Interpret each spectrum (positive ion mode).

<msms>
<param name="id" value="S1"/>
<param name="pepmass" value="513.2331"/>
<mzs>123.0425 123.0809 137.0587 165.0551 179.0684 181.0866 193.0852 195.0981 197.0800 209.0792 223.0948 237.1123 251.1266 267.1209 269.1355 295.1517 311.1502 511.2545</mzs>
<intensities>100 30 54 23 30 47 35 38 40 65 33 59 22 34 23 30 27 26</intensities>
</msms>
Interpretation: No confident formula. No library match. tR 619 s.

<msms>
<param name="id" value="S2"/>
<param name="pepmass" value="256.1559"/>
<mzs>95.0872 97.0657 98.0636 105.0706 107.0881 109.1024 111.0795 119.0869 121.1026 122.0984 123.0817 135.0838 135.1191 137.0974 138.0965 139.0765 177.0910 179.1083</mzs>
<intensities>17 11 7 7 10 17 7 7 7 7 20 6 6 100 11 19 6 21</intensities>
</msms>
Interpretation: By mass alone: 105.0706 C8H9+, 97.0657 C6H9O+. No confident formula. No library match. tR 677 s.

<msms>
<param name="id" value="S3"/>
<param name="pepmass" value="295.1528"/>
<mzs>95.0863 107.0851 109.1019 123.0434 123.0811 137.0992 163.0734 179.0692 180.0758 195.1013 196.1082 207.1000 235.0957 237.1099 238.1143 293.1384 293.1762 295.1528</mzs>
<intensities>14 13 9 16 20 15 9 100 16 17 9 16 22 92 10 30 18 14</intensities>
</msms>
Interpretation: Best ion formula, uncertain: C16H23O5+. The call may need more than this one scan. Confidence 0.69. tR 610 s.
Peaks:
235.0957 C13H15O4+
109.1019 C8H13+
107.0851 C8H11+
95.0863 C7H11+

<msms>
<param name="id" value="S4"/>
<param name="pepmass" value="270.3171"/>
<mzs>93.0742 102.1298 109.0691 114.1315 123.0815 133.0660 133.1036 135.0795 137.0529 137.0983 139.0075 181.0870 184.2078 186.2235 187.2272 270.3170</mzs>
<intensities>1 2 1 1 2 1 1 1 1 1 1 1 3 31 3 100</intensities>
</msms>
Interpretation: Best ion formula, uncertain: C18H40N+. A better scan would help confirm this. tR 402 s.

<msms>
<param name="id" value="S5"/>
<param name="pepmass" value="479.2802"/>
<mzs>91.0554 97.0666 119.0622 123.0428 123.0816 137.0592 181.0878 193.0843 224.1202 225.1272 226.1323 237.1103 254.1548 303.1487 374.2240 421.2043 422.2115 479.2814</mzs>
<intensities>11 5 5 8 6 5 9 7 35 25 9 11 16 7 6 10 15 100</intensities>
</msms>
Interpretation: No confident formula. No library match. tR 653 s.

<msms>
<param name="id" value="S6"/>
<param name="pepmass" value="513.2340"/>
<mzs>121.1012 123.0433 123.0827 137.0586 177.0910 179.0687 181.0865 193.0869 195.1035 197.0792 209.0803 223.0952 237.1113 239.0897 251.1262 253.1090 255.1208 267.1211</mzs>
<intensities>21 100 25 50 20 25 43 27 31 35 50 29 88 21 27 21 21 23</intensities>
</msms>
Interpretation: By mass alone: 121.1012 C9H13+. No confident formula. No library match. tR 614 s.

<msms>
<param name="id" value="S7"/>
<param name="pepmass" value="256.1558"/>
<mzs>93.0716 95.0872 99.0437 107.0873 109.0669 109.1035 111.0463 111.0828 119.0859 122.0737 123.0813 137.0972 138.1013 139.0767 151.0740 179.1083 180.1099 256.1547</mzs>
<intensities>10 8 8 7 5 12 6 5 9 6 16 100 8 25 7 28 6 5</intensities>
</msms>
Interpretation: By mass alone: 119.0859 C9H11+. No confident formula. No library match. tR 679 s.

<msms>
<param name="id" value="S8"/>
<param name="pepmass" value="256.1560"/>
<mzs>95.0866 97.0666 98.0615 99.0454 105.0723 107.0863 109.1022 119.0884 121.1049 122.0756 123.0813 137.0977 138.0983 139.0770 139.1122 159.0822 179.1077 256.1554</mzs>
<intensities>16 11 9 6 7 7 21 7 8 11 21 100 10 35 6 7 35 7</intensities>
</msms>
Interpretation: By mass alone: 139.1122 C9H15O+, 109.1022 C8H13+, 107.0863 C8H11+, 95.0866 C7H11+. No confident formula. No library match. tR 666 s.

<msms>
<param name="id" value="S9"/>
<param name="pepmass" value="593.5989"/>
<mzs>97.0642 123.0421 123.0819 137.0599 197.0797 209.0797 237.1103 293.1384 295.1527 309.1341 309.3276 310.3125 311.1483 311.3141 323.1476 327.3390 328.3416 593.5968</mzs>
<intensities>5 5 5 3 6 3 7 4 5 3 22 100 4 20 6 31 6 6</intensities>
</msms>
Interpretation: Ion formula C38H77N2O2+; adduct and structure open. A better scan would help confirm this. tR 683 s.

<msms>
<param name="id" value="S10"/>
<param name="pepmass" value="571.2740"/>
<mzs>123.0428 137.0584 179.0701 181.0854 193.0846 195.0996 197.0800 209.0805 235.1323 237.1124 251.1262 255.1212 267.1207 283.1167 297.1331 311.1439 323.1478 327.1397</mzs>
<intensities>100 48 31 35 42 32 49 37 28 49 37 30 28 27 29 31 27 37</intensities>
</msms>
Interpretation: No confident formula. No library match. tR 605 s.

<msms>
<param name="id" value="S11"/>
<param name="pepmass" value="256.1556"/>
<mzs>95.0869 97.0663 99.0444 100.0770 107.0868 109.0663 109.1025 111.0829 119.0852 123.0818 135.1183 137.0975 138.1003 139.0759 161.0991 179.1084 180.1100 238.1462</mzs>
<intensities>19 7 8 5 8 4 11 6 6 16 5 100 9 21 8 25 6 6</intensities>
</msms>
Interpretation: By mass alone: 119.0852 C9H11+, 99.0444 C5H7O2+. No confident formula. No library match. tR 662 s.

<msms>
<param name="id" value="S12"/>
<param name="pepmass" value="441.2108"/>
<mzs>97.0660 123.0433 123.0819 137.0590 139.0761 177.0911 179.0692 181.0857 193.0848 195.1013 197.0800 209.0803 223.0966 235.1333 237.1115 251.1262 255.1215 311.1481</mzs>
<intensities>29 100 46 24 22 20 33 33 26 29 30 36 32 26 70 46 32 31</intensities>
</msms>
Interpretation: No confident formula. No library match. tR 702 s.

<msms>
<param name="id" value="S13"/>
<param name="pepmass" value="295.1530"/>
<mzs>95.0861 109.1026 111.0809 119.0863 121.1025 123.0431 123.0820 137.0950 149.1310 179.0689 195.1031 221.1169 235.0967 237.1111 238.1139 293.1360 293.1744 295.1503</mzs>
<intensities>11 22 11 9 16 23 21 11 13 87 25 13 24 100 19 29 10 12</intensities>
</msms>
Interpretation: [M+H]+ of C12H18N6O3; best candidate, uncertain: Puromycin aminonucleoside, CN(C)c1ncnc2c1ncn2C1OC(CO)C(N)C1O. The call may need more than this one scan. Confidence 0.52. tR 642 s.
Chance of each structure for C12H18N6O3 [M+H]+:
Puromycin aminonucleoside, CN(C)c1ncnc2c1ncn2C1OC(CO)C(N)C1O: 52%
CN(C)c1ncnc2c1ncn2C1OC(CO)C(O)C1N: 3%
something else: 45%
Peaks:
137.0950 C7H11N3+•
111.0809 C7H11O+
95.0861 C7H11+

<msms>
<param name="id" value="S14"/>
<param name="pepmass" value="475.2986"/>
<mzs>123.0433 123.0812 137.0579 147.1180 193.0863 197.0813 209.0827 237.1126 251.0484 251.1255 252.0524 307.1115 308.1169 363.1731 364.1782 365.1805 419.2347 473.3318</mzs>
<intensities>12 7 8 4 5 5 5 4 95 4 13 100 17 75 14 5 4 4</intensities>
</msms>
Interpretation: Likely formula C28H43O4P ([M+H]+, ion C28H44O4P+). tR 500 s.

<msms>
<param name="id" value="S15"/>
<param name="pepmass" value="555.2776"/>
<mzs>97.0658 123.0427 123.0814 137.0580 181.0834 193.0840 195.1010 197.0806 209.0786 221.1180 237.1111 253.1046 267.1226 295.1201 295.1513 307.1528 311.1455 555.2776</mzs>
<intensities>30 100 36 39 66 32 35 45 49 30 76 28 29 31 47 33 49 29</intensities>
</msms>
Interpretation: By mass alone: 97.0658 C6H9O+. No confident formula. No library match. tR 673 s.

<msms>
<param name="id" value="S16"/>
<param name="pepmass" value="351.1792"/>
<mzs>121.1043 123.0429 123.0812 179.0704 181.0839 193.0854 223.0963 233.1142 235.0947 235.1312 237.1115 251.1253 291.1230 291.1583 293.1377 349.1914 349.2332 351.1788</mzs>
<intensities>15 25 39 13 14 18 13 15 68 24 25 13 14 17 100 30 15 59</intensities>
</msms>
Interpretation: Likely formula C17H28O6 ([M+Na]+, ion C17H28NaO6+). Confidence 0.79. tR 646 s.
Peaks:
351.1788 C17H28NaO6+ (precursor)
235.0947 C11H16NaO4+
233.1142 C12H18NaO3+
223.0963 C12H15O4+
193.0854 C11H13O3+
181.0839 C8H14NaO3+

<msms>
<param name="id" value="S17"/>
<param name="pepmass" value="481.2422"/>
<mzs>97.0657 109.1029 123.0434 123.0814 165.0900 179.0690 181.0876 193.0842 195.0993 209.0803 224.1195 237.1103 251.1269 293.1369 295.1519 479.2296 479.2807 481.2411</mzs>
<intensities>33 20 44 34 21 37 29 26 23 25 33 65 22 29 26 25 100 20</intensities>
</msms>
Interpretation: By mass alone: 97.0657 C6H9O+. No confident formula. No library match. tR 704 s.

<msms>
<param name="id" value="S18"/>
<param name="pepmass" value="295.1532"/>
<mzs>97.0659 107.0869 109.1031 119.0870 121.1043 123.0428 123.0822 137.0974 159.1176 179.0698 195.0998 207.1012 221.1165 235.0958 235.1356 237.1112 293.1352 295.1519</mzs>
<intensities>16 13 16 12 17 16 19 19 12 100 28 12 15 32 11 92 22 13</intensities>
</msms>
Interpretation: Best ion formula, uncertain: C16H23O5+. The call may need more than this one scan. Confidence 0.66. tR 675 s.
Peaks:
235.0958 C13H15O4+
207.1012 C12H15O3+
159.1176 C12H15+

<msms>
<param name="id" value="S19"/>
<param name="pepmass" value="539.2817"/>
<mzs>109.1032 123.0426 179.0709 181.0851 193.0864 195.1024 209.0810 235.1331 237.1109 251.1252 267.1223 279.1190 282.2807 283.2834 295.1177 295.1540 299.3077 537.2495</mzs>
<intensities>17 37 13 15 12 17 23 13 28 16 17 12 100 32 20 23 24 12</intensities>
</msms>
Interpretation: No confident formula. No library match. tR 668 s.

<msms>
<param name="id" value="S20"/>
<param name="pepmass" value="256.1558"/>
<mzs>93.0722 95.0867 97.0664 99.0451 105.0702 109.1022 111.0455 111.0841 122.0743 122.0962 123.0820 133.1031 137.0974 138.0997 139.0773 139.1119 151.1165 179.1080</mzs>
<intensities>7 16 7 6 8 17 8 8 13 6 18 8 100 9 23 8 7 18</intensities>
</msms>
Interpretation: By mass alone: 122.0962 C8H12N+, 109.1022 C8H13+, 105.0702 C8H9+. No confident formula. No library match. tR 670 s.

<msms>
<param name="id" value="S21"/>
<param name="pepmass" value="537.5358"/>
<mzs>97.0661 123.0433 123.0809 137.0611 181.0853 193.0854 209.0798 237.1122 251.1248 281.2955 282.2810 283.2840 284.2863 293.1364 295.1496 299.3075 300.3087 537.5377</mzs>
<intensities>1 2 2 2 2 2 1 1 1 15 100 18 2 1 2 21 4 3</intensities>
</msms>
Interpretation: Best ion formula, uncertain: C34H69N2O2+. The call may need more than this one scan. tR 704 s.

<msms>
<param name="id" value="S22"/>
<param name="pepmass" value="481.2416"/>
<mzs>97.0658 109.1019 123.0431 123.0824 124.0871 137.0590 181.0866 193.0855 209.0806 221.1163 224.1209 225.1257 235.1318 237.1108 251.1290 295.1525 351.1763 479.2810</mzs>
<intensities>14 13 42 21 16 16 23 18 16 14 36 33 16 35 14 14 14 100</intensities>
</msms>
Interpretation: By mass alone: 109.1019 C8H13+, 97.0658 C6H9O+. No confident formula. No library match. tR 672 s.

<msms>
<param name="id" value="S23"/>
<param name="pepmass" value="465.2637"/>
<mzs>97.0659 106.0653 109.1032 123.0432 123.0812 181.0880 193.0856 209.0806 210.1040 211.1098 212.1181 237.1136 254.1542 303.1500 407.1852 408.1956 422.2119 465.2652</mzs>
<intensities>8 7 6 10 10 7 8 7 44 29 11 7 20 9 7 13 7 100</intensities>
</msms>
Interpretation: By mass alone: 106.0653 C7H8N+. No confident formula. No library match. tR 642 s.

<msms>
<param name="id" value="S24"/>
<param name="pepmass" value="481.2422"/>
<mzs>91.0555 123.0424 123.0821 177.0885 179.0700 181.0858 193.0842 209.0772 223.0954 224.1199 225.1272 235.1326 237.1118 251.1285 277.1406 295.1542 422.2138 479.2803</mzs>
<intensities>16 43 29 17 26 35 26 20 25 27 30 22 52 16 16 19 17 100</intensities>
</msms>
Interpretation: No confident formula. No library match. tR 688 s.

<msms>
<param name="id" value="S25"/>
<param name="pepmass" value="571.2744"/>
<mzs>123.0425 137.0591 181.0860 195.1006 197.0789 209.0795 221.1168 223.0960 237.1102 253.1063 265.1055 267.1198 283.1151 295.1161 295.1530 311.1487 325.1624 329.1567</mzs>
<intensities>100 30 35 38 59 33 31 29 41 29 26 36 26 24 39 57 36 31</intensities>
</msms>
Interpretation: Candidate ion formulas, none certain: C26H44NaO12+ 0.10. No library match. tR 611 s.

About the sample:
Source given for the study: food metagenome
Acquired on: maXis
Run details: method: C18 reverse phase UHPLC, ESI positive, Bruker maXis impact HD
Title: GFOP - Food - Beverage - Data set 1
MassIVE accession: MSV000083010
